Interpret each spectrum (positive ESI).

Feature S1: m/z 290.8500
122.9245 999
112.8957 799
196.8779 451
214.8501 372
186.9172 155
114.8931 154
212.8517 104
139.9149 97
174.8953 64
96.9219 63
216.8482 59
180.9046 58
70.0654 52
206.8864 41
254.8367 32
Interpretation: Reads as inorganic or metal-containing ion. Confidence 0.80. RT = 16 s

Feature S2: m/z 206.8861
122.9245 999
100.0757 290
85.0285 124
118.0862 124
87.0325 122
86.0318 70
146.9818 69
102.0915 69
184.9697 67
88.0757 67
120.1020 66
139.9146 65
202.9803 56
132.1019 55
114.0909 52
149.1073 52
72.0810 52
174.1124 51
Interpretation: No annotation. RT = 16 s

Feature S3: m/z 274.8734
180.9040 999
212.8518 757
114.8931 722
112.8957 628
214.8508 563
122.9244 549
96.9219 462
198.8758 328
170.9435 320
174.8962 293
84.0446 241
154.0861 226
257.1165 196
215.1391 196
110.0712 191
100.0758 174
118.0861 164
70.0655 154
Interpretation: Reads as inorganic or metal-containing ion. Confidence 0.80. RT = 17 s

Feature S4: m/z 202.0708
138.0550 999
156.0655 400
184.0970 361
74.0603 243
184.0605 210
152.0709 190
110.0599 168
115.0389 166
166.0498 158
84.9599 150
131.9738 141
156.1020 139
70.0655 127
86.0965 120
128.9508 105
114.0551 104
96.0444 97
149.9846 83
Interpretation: Ion C8H12NO5+, likely [M+H]+ of C8H11NO5; structure open. Class: Carboxylic acids and derivatives. Confidence 0.80. RT = 31 s.
Assigned peaks: 70.0655 C4H8N+; 74.0603 C3H8NO+; 86.0965 C5H12N+; 96.0444 C5H6NO+; 110.0599 C6H8NO+; 114.0551 C5H8NO2+; 115.0389 C5H7O3+; 138.0550 C7H8NO2+; 156.0655 C7H10NO3+; 166.0498 C8H8NO3+; 184.0605 C8H10NO4+

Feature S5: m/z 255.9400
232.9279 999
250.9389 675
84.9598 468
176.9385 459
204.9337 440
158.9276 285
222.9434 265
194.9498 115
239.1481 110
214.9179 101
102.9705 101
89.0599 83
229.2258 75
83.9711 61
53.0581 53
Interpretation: Reads as inorganic or metal-containing ion. Confidence 0.80. RT = 227 s

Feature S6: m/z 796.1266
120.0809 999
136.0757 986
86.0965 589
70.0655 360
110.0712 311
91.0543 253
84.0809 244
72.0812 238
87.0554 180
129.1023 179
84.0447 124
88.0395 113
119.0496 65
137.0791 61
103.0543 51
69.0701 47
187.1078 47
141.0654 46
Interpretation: Small ions: 136.0757 C8H10NO+, 129.1023 C6H13N2O+, 120.0809 C8H10N+, 110.0712 C5H8N3+, 103.0543 C8H7+, 91.0543 C7H7+, 88.0395 C3H6NO2+, 87.0554 C3H7N2O+, 86.0965 C5H12N+, 84.0809 C5H10N+, 84.0447 C4H6NO+, 72.0812 C4H10N+, 70.0655 C4H8N+. Possible markers: 136.0757 (tyrosine immonium), 120.0809 (phenylalanine immonium), 110.0712 (histidine immonium). RT = 254 s

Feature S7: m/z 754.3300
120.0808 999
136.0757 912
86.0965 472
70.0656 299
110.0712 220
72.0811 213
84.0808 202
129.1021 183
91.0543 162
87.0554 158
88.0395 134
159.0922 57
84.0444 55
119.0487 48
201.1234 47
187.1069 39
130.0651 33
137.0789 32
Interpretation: Small ions: 159.0922 C10H11N2+, 136.0757 C8H10NO+, 129.1021 C6H13N2O+, 120.0808 C8H10N+, 110.0712 C5H8N3+, 91.0543 C7H7+, 88.0395 C3H6NO2+, 87.0554 C3H7N2O+, 86.0965 C5H12N+, 84.0808 C5H10N+, 84.0444 C4H6NO+, 72.0811 C4H10N+, 70.0656 C4H8N+. Possible markers: 136.0757 (tyrosine immonium), 120.0808 (phenylalanine immonium), 110.0712 (histidine immonium). RT = 257 s

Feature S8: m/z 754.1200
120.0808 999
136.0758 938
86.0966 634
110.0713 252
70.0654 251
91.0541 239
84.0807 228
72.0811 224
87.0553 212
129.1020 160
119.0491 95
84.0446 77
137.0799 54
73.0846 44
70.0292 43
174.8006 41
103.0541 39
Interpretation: Small ions: 136.0758 C8H10NO+, 120.0808 C8H10N+, 110.0713 C5H8N3+, 91.0541 C7H7+, 87.0553 C3H7N2O+, 86.0966 C5H12N+, 84.0807 C5H10N+, 84.0446 C4H6NO+, 72.0811 C4H10N+, 70.0654 C4H8N+. Possible markers: 136.0758 (tyrosine immonium), 120.0808 (phenylalanine immonium), 110.0713 (histidine immonium). RT = 258 s

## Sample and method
Organism: Homo sapiens
Instrument: Q Exactive
Material: saliva
Extract: 80% methanol
Time: 12:00 h
Dataset: SEED - Saliva Dataset
Tags: saliva, human, SEED
Accession: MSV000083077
